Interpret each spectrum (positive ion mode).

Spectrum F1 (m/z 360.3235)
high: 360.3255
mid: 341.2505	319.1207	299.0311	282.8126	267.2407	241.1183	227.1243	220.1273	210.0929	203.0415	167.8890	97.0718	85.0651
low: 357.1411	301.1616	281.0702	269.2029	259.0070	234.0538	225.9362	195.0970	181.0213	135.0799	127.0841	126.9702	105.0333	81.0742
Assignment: Ion formula C22H43NNaO+; adduct and structure open. This ion alone may not settle the call. It comes off at 11.9 min.

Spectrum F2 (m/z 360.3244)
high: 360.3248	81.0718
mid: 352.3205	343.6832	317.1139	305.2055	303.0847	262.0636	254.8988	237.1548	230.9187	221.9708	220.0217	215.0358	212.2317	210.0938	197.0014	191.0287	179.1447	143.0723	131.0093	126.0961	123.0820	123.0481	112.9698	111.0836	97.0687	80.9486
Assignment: Ion formula C22H43NNaO+; adduct and structure open. This ion alone may not settle the call. Some main peaks are unassigned, so the spectrum may be mixed. It comes off at 12.1 min.

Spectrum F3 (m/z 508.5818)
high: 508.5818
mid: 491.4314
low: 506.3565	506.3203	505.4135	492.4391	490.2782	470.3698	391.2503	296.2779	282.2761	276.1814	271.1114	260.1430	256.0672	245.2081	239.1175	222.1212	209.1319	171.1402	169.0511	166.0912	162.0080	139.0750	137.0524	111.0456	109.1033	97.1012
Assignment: Formula: undetermined. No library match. It comes off at 11.9 min.

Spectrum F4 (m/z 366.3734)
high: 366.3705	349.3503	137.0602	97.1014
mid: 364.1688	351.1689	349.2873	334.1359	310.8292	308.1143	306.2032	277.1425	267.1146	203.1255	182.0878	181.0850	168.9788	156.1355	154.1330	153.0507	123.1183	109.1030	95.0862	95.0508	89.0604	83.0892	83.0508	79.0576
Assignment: Losses from the precursor: NH3 to 349.3503. Formula: undetermined. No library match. It comes off at 12.0 min.

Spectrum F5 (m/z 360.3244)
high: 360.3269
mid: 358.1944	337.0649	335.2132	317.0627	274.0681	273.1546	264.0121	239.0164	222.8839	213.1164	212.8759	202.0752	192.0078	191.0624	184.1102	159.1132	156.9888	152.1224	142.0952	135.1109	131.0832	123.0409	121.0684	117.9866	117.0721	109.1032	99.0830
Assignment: Best ion formula, uncertain: C22H43NNaO+. This ion alone may not settle the call. Some main peaks are unassigned, so the spectrum may be mixed. It comes off at 11.8 min.

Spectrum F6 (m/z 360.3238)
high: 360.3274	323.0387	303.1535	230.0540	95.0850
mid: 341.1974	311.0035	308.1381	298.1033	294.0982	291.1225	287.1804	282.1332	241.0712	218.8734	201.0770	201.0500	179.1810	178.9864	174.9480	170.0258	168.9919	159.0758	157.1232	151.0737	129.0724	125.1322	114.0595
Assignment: Ion formula C22H43NNaO+; adduct and structure open. This ion alone may not settle the call. Some main peaks are unassigned, so the spectrum may be mixed. It comes off at 11.9 min.

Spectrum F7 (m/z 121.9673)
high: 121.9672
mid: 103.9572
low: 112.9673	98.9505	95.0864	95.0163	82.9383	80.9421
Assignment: Reads as inorganic or metal-containing ion. (p = 0.80). It comes off at 11.9 min.

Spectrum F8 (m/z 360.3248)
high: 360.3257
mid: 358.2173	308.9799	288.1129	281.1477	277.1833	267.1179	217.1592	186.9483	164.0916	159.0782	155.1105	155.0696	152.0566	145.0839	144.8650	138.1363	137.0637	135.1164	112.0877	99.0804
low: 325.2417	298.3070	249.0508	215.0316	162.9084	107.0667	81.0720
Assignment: Best ion formula, uncertain: C22H43NNaO+. This ion alone may not settle the call. It comes off at 12.1 min.

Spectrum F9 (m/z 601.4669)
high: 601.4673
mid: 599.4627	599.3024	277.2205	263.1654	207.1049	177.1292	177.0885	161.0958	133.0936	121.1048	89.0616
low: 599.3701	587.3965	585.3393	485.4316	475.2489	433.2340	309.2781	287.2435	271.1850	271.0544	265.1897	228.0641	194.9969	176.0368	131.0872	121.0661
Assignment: Formula: undetermined. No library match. It comes off at 12.0 min.

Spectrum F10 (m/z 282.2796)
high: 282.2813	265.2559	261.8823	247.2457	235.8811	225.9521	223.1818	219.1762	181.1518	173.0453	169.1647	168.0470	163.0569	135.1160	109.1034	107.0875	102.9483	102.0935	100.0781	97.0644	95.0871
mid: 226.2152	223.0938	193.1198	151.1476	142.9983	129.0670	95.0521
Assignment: Best ion formula, uncertain: C18H36NO+. Some main peaks are unassigned, so the spectrum may be mixed. It comes off at 12.0 min.

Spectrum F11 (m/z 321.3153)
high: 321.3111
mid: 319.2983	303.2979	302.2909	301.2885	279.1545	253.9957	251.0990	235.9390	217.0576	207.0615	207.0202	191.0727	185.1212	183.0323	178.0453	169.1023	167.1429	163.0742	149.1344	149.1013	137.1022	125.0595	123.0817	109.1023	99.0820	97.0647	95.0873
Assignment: Formula: undetermined. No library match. It comes off at 11.8 min.

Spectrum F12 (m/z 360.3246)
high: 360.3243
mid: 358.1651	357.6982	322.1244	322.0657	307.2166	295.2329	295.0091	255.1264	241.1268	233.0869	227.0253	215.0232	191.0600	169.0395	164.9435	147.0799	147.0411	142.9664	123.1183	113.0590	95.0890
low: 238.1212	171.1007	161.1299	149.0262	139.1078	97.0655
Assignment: Ion formula C22H43NNaO+; adduct and structure open. This ion alone may not settle the call. It comes off at 11.9 min.

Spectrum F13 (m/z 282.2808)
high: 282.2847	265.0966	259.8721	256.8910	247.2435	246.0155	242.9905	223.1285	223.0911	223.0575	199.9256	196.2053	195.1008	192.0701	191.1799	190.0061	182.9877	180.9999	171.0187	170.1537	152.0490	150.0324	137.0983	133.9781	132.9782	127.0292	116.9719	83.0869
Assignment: Formula: undetermined. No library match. It comes off at 12.0 min.

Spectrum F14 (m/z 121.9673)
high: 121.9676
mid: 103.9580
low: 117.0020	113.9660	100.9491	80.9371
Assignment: Reads as inorganic or metal-containing ion. (p = 0.80). It comes off at 11.8 min.

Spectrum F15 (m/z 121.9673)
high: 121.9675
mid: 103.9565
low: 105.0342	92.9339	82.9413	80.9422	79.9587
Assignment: Reads as inorganic or metal-containing ion. (p = 0.80). It comes off at 11.8 min.

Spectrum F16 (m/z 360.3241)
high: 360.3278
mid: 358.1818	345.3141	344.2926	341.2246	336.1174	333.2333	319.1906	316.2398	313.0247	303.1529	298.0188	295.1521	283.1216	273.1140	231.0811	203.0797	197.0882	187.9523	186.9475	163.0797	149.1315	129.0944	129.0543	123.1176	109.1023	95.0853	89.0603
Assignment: Ion formula C22H43NNaO+; adduct and structure open. This ion alone may not settle the call. It comes off at 12.1 min.

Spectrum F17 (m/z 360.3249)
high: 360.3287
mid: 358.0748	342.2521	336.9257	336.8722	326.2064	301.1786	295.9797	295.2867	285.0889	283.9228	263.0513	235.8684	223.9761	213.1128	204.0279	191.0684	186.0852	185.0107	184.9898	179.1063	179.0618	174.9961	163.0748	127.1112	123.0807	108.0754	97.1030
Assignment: Ion formula C22H43NNaO+; adduct and structure open. This ion alone may not settle the call. Some main peaks are unassigned, so the spectrum may be mixed. It comes off at 12.1 min.

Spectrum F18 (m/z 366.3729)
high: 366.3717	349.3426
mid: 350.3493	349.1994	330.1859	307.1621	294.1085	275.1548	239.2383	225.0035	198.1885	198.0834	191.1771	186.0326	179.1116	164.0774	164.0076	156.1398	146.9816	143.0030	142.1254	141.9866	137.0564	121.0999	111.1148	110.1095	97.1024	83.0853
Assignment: Formula: undetermined. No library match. It comes off at 11.9 min.

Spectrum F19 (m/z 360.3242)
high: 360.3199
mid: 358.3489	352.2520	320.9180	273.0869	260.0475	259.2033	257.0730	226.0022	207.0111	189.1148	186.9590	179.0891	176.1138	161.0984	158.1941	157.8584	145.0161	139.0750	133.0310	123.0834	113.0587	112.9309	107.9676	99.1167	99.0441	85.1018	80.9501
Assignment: Formula: undetermined. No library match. It comes off at 12.0 min.

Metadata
Acquired on: maXis 4G
Study design: Plasma from portal vein and peripheral blood of germ-free and specific-pathogen-free mice was profiled to see how the gut microbiota shapes circulating metabolites such as bile acids. Each sample was run undiluted and at 10x dilution.
Run type: blank
Title: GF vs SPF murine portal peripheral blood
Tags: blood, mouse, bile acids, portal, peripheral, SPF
